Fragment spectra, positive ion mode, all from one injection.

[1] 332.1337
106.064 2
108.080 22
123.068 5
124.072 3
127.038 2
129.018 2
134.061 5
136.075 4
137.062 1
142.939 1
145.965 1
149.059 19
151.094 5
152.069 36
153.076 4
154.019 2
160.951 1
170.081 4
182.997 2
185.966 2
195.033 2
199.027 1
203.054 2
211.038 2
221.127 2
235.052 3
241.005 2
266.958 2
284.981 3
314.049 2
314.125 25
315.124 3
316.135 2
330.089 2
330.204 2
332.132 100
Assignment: Tentatively Pyridoxine + O-Hex, Cc1ncc(COC2OC(CO)C(O)C(O)C2O)c(CO)c1O or a related isomer (C14H21NO8, [M+H]+). Elutes at 0.4 min.
Peak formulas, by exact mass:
- 106.064 C7H8N+
- 108.080 C7H10N+
- 127.038 C6H7O3+
- 129.018 C5H5O4+
- 136.075 C8H10NO+ (C6H12O7 lost)
- 149.059 C9H9O2+ (C5H13NO6 lost)
- 153.076 C5H13O5+ (C9H9NO3 lost)
- 170.081 C8H12NO3+ (C6H10O5 lost)
- 203.054 C8H11O6+ (C6H11NO2 lost)
- 314.125 C14H20NO7+ (H2O lost)
- 332.132 C14H22NO8+ precursor

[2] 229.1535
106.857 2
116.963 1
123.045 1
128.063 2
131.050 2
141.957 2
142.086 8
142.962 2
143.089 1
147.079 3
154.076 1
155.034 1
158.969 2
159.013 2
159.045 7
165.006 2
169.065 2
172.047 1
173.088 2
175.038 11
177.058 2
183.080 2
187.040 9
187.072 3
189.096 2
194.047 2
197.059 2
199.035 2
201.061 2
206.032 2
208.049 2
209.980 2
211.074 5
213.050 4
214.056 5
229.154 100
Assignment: Ion formula probably C11H21N2O3+. This scan alone may not settle the call. Elutes at 0.4 min.

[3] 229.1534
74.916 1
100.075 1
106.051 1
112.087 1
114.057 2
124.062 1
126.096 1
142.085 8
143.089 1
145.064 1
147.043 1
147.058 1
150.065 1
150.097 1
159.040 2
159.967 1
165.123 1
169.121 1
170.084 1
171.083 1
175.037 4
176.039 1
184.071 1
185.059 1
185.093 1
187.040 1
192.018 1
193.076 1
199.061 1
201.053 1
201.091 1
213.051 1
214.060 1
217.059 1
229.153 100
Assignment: Ion formula probably C11H21N2O3+. This scan alone may not settle the call. Elutes at 0.3 min.

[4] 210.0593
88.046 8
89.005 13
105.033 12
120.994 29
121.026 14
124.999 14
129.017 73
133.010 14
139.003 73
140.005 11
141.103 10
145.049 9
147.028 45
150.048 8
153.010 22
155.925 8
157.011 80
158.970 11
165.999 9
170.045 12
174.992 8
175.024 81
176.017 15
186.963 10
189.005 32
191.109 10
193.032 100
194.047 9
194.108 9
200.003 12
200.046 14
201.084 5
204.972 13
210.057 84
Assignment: Mass differences fit NH3 to 193.032. Formula: undetermined. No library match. Elutes at 0.4 min.

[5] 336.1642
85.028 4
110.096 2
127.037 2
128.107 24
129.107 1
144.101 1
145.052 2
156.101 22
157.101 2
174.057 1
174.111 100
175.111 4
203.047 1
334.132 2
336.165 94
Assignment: Likely formula C14H25NO8 ([M+H]+, ion C14H26NO8+). Elutes at 0.3 min.
Peak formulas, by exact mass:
- 128.107 C7H14NO+
- 156.101 C8H14NO2+ (C6H12O6 lost)
- 174.111 C8H16NO3+ (C6H10O5 lost)
- 336.165 C14H26NO8+ precursor

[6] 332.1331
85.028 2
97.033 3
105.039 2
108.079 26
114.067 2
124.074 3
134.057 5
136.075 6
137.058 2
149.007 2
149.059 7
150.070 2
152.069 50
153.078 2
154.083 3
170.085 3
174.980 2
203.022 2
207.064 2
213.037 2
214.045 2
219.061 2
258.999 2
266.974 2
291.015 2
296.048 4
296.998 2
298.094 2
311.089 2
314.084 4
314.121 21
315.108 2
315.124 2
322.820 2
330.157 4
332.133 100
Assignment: Tentatively Pyridoxine + O-Hex, Cc1ncc(COC2OC(CO)C(O)C(O)C2O)c(CO)c1O or a related isomer (C14H21NO8, [M+H]+). Elutes at 0.4 min.
Peak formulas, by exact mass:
- 85.028 C4H5O2+
- 108.079 C7H10N+
- 136.075 C8H10NO+ (C6H12O7 lost)
- 137.058 C8H9O2+ (C6H13NO6 lost)
- 149.007 C4H5O6+ (C10H17NO2 lost)
- 149.059 C9H9O2+ (C5H13NO6 lost)
- 152.069 C8H10NO2+ (C6H12O6 lost)
- 298.094 C13H16NO7+ (CH6O lost)
- 314.121 C14H20NO7+ (H2O lost)
- 332.133 C14H22NO8+ precursor
Candidates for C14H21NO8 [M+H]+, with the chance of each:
- Pyridoxine + O-Hex, Cc1ncc(COC2OC(CO)C(O)C(O)C2O)c(CO)c1O 23%
- Cc1ncc(COCC2OC(O)C(O)C(O)C2O)c(CO)c1O 6%
- Cc1ncc(COC2(CO)OC(CO)C(O)C2O)c(CO)c1O 4%
- not listed 67%

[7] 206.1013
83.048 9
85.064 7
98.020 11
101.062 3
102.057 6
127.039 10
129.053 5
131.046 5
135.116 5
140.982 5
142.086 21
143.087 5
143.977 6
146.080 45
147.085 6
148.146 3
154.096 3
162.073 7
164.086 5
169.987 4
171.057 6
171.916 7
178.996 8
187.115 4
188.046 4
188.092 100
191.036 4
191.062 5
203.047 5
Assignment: Composition C8H16NO5+; not identified further. This scan alone may not settle the call. Elutes at 0.4 min.
Peak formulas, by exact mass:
- 83.048 C5H7O+ (C3H9NO4 lost)
- 85.064 C5H9O+ (C3H7NO4 lost)
- 127.039 C6H7O3+ (C2H9NO2 lost)
- 142.086 C7H12NO2+ (CH2O2 + H2O lost)
- 146.080 C6H12NO3+ (C2H4O2 lost)
- 188.092 C8H14NO4+ (H2O lost)

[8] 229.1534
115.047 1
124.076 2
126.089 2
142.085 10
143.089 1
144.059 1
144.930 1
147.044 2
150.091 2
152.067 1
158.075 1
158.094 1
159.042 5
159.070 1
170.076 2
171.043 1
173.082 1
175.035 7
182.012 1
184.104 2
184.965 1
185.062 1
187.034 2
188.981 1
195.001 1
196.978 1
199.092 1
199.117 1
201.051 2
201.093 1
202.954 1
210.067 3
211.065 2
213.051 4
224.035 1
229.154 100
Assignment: Ion formula probably C11H21N2O3+. This scan alone may not settle the call. Elutes at 0.4 min.

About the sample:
Organism or sample type: Citrus sinensis
MS platform: maXis 4G
Preparation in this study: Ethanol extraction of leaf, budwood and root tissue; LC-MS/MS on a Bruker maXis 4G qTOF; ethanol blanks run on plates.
Sample metadata: genotype: rootstock Cleopatra Mandarin; setting: orchard grove; material: Budwood; strain: Temple scion; disease rating: 3; extract: ethanol
Study: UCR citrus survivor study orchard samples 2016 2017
